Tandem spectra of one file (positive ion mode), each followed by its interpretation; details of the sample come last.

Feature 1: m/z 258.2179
81.0701;0.034
90.0551;0.021
95.0856;0.028
111.0442;0.020
113.0712;0.026
138.0916;0.041 C8H12NO+
154.1594;0.082 C10H20N+
155.1433;0.173 C10H19O+
166.0866;0.029
175.0871;0.025
179.1545;0.096 C11H19N2+
197.1651;0.041 C11H21N2O+
226.1072;0.024
226.1918;1.000 C12H24N3O+
258.2177;0.415 C13H28N3O2+ (precursor)
Identity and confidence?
Ion formula probably C13H28N3O2+. Another ion of the same compound would help confirm this. Estimated probability 0.83. tR 5.6 min.

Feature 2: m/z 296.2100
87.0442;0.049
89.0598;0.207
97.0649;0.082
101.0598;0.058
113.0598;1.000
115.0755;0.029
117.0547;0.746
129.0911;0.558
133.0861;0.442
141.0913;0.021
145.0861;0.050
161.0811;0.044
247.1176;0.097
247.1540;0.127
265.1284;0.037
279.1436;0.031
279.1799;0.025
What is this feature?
Small ions: 89.0598 C4H9O2+. Possible markers: 89.0598 (polyethylene glycol unit). No confident formula. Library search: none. tR 5.6 min.

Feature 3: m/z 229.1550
93.0701;0.026
95.0856;0.048 C7H11+
105.0700;0.034
107.0856;0.029
109.0651;0.040
109.1012;0.046 C8H13+
123.0806;0.028
137.0602;0.042 C8H9O2+
150.0635;0.067
151.0762;0.031
152.1435;0.035
154.1222;0.024
155.0701;0.023
169.0858;0.045 C9H13O3+
179.1183;0.166 C10H15N2O+
197.1288;1.000 C10H17N2O2+
213.1676;0.053
229.1554;0.128 C11H21N2O3+ (precursor)
What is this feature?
Tentatively Desthiobiotin methyl ester, COC(=O)CCCCCC1NC(=O)NC1C or a related isomer (C11H20N2O3, [M+H]+). Estimated probability 0.50. tR 5.7 min.
Candidates for C11H20N2O3 [M+H]+, with the chance of each: Desthiobiotin methyl ester, COC(=O)CCCCCC1NC(=O)NC1C, p=0.27; something else, p=0.73

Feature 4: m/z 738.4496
86.0966;0.171
87.0443;0.888 C4H7O2+
89.0599;1.000 C4H9O2+
99.0442;0.578 C5H7O2+
103.0392;0.055 C4H7O3+
107.0494;0.059 C7H7O+
107.0706;0.048 C4H11O3+
111.0446;0.043 C6H7O2+
113.0594;0.054 C6H9O2+
116.0708;0.057
117.0547;0.437 C5H9O3+
120.0810;0.191
131.0703;0.437 C6H11O3+
133.0862;0.545 C6H13O3+
175.0964;0.093 C8H15O4+
177.1127;0.165 C8H17O4+
447.3491;0.050
515.3134;0.043
What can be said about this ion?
C32H68NO17+; most likely C32H64O17 as [M+NH4]+. No structure assigned. Estimated probability 0.88. tR 5.7 min.
Candidates for C32H64O17 [M+NH4]+, with the chance of each: CC(=O)OCCOCCOCCOCCOCCOCCOCCOCCOCCOCCOCCOCCOCCOCCOCCO, p=0.44; something else, p=0.56

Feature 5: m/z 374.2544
86.0966;1.000 C5H12N+
113.0598;0.227 C6H9O2+
146.1177;0.436 C7H16NO2+
339.1440;0.029
374.2562;0.387 C19H36NO6+ (precursor)
Identity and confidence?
C19H36NO6+; most likely C19H35NO6 as [M+H]+. No structure assigned. A better scan would help confirm this. Estimated probability 0.79. tR 5.9 min.

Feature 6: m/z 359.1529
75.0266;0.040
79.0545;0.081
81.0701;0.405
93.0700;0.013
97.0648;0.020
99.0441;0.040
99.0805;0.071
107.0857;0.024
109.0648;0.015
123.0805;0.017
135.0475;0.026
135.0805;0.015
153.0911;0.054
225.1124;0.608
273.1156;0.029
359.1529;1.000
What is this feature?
Candidate ion formulas, none certain: C17H27O6S+ (95% of fragment height). Under C17H27O6S+: fragments: 273.1156 C13H21O4S+, 225.1124 C12H17O4+, 153.0911 C9H13O2+, 135.0475 C5H11O2S+, 99.0805 C6H11O+, 99.0441 C5H7O2+, 81.0701 C6H9+, 79.0545 C6H7+, 75.0266 C3H7S+. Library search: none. tR 5.9 min.

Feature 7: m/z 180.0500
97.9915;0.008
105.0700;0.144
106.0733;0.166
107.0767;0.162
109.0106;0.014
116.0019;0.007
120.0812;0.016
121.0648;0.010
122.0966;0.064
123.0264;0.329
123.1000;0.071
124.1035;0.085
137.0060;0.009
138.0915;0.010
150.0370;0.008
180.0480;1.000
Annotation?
No confident formula. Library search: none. tR 5.9 min.

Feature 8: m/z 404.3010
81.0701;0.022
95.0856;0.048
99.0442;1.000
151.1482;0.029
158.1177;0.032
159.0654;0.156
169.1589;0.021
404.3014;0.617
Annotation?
Candidate ion formulas, none certain: C21H42NO6+ (86% of fragment height). Under C21H42NO6+: fragment formulas: 159.0654 C7H11O4+, 99.0442 C5H7O2+, 95.0856 C7H11+. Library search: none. tR 6.0 min.

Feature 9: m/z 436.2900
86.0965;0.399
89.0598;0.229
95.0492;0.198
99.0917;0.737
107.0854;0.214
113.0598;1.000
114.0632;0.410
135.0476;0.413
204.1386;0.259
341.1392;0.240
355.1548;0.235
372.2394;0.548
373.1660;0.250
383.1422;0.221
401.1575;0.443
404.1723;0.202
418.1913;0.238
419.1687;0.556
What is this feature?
Small ions: 113.0598 C6H9O2+, 107.0854 C8H11+, 99.0917 C5H11N2+, 95.0492 C6H7O+, 89.0598 C4H9O2+, 86.0965 C5H12N+. Possible markers: 89.0598 (polyethylene glycol unit), 86.0965 (leucine or isoleucine immonium). No confident formula. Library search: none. tR 6.0 min.

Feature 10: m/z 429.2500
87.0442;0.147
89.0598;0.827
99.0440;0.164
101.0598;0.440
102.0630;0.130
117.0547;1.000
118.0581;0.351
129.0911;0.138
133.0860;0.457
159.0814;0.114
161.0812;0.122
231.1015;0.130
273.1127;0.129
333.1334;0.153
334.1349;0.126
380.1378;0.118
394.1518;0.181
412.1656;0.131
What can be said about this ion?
Small ions: 161.0812 C7H13O4+, 133.0860 C6H13O3+, 129.0911 C7H13O2+, 117.0547 C5H9O3+, 101.0598 C5H9O2+, 99.0440 C5H7O2+, 89.0598 C4H9O2+, 87.0442 C4H7O2+. Possible markers: 133.0860 (polyethylene glycol unit), 89.0598 (polyethylene glycol unit). No confident formula. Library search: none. tR 6.0 min.

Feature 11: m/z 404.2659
82.0653;0.084 C5H8N+
86.0966;0.301 C5H12N+
99.0441;0.260 C5H7O2+
99.0918;0.855 C5H11N2+
141.1137;0.163 C6H13N4+
204.1385;0.237 C13H18NO+
232.1332;0.068 C14H18NO2+
249.1115;0.080
277.1070;0.071
291.1227;0.073
295.1174;0.058
309.1325;0.102
330.2177;0.206 C19H28N3O2+
337.1275;0.085
355.1391;0.094
369.1552;0.068
372.1444;0.091
372.2399;1.000 C20H30N5O2+
What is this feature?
Ion formula probably C21H34N5O3+. Estimated probability 0.80. tR 6.2 min.

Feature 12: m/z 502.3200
83.0494;0.080 C5H7O+
87.0443;0.130 C4H7O2+
89.0599;0.673 C4H9O2+
115.0755;0.345 C6H11O2+
127.0755;1.000 C7H11O2+
133.0861;0.397 C6H13O3+
145.0857;0.097 C7H13O3+
159.1018;0.228 C8H15O3+
177.1124;0.122 C8H17O4+
301.1439;0.066
311.1272;0.075
357.1334;0.066
375.1454;0.075
389.1615;0.068
407.1762;0.072
435.1705;0.109
447.3493;0.078
467.1992;0.076
Annotation?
C22H48NO11+; most likely C22H44O11 as [M+NH4]+. No structure assigned. Estimated probability 0.90. tR 6.2 min.

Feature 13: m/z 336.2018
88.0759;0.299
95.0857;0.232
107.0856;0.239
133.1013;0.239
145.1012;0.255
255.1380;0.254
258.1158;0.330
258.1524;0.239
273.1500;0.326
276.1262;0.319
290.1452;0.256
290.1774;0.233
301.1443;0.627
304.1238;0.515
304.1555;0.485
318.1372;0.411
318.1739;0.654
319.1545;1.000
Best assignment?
Ion formula probably C15H30NO7+. Another ion of the same compound would help confirm this. tR 6.2 min.

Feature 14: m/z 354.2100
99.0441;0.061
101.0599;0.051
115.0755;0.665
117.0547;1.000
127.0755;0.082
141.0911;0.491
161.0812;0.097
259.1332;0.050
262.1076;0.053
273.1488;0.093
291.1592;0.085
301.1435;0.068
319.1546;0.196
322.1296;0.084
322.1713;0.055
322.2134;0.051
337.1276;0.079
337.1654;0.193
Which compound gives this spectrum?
Small ions: 141.0911 C8H13O2+, 127.0755 C7H11O2+, 117.0547 C5H9O3+, 115.0755 C6H11O2+, 101.0599 C5H9O2+, 99.0441 C5H7O2+. Candidate ion formulas, none certain: C19H32NO3S+ (51% of fragment height). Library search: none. tR 6.3 min.

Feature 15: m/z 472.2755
89.0598;0.589 C4H9O2+
97.0650;0.112 C6H9O+
101.0599;0.389 C5H9O2+
113.0598;0.593 C6H9O2+
117.0547;1.000 C5H9O3+
129.0911;0.380 C7H13O2+
133.0861;0.433 C6H13O3+
141.0910;0.140 C8H13O2+
145.0859;0.208 C7H13O3+
177.1129;0.122 C8H17O4+
285.1120;0.122
331.1544;0.119
345.1337;0.130
359.1491;0.178
377.1599;0.188
405.1551;0.200
423.1686;0.207
437.1856;0.191
Which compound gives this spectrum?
C20H42NO11+; most likely C20H38O11 as [M+NH4]+. No structure assigned. Estimated probability 0.90. tR 6.4 min.
Candidates for C20H38O11 [M+NH4]+, with the chance of each: CCOC(=O)CCOCCOCCOCCOCCOCCOCCOCC(=O)OC, p=0.08; COC(=O)CCOCCOCCOCCOCCOCCOCCOCCC(=O)OC, p=0.04; something else, p=0.88

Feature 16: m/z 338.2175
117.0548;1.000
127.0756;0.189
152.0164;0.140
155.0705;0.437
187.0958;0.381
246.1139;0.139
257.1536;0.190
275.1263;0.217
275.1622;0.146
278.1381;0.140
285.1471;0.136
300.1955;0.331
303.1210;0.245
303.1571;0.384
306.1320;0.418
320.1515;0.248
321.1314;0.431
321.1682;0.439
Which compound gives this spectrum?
Ion formula probably C15H32NO7+. The call may need more than this one scan. Some main peaks are unassigned, so the spectrum may be mixed. tR 6.4 min.

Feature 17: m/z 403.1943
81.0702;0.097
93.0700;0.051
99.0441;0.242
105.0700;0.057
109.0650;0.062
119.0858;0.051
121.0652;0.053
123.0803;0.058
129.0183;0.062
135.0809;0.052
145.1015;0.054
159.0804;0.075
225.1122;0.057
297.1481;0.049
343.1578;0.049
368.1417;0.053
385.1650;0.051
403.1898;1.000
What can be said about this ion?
Candidate ion formulas, none certain: C23H31O4S+ (82% of fragment height). Under C23H31O4S+: assigned ions: 297.1481 C19H21O3+, 225.1122 C12H17O4+, 159.0804 C11H11O+, 145.1015 C11H13+, 135.0809 C9H11O+, 129.0183 C5H5O4+, 123.0803 C8H11O+, 121.0652 C8H9O+, 119.0858 C9H11+, 109.0650 C7H9O+, 105.0700 C8H9+, 99.0441 C5H7O2+, 93.0700 C7H9+, 81.0702 C6H9+. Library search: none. tR 6.4 min.

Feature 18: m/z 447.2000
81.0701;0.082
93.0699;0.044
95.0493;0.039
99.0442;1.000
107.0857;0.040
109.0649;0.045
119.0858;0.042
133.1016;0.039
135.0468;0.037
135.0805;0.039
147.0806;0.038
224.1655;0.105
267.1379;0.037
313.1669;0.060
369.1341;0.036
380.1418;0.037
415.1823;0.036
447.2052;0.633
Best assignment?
Small ions: 99.0442 C5H7O2+, 81.0701 C6H9+. No confident formula. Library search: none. tR 6.5 min.

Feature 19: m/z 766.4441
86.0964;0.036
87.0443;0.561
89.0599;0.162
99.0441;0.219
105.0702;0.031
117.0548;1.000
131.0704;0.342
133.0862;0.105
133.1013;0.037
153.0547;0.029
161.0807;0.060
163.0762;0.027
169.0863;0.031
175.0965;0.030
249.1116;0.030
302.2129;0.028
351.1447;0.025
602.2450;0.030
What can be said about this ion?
Small ions: 133.0862 C6H13O3+, 131.0704 C6H11O3+, 117.0548 C5H9O3+, 99.0441 C5H7O2+, 89.0599 C4H9O2+, 87.0443 C4H7O2+. Possible markers: 89.0599 (polyethylene glycol unit). No confident formula. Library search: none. tR 6.5 min.

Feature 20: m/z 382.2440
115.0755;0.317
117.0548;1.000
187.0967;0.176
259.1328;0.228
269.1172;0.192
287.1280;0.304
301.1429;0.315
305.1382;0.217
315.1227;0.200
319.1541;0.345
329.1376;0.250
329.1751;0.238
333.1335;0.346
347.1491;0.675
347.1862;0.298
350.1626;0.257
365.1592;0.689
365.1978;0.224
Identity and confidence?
Ion formula probably C17H36NO8+. Another ion of the same compound would help confirm this. Some main peaks are unassigned, so the spectrum may be mixed. tR 6.6 min.

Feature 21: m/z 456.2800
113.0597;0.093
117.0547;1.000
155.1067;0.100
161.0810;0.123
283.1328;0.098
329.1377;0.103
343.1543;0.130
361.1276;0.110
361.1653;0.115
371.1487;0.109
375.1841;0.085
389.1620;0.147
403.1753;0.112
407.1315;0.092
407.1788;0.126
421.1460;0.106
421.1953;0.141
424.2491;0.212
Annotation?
Ion formula C20H42NO10+; adduct and structure open. A better scan would help confirm this. Some main peaks are unassigned, so the spectrum may be mixed. tR 6.6 min.

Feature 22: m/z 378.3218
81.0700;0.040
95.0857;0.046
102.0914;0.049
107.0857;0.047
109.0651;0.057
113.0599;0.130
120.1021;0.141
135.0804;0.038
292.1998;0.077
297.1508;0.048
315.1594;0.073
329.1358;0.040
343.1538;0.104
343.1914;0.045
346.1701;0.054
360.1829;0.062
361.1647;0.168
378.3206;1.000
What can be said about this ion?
Ion formula probably C20H44NO5+. The call may need more than this one scan. tR 6.7 min.

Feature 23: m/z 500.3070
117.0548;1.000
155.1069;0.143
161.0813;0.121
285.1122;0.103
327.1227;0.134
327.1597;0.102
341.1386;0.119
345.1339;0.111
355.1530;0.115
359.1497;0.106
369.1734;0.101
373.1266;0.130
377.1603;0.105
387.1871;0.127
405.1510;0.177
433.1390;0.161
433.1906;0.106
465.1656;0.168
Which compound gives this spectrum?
Ion formula probably C22H46NO11+. Some main peaks are unassigned, so the spectrum may be mixed. tR 6.7 min.

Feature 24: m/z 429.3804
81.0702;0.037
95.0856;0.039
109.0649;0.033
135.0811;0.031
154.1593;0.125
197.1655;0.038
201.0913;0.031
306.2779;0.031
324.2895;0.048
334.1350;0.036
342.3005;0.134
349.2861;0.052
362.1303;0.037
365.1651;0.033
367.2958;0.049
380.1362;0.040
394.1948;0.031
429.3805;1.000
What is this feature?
Small ions: 154.1593 C10H20N+, 135.0811 C9H11O+, 109.0649 C7H9O+, 95.0856 C7H11+, 81.0702 C6H9+. No confident formula. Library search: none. tR 6.8 min.

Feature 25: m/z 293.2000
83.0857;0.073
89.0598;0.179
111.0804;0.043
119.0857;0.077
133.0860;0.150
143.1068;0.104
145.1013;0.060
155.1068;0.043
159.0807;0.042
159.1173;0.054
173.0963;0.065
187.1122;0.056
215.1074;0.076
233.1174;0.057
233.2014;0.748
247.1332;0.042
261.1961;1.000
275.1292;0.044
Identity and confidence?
Small ions: 159.1173 C12H15+, 145.1013 C11H13+, 143.1068 C8H15O2+, 119.0857 C9H11+, 89.0598 C4H9O2+, 83.0857 C6H11+. Possible markers: 89.0598 (polyethylene glycol unit). No confident formula. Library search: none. tR 6.9 min.

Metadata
Source given for the study: environmental samples
MS platform: Q Exactive
Study design: Untargeted LC-MS/MS of solid-phase extracted dissolved organic matter from coral reef waters around Moorea. Samples include reef and mesocosm incubation waters with corals and algae, plus process blanks.
Material: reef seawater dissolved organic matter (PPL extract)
Extract: solid-phase extraction (PPL)
Setting: coral reef, Moorea
Project: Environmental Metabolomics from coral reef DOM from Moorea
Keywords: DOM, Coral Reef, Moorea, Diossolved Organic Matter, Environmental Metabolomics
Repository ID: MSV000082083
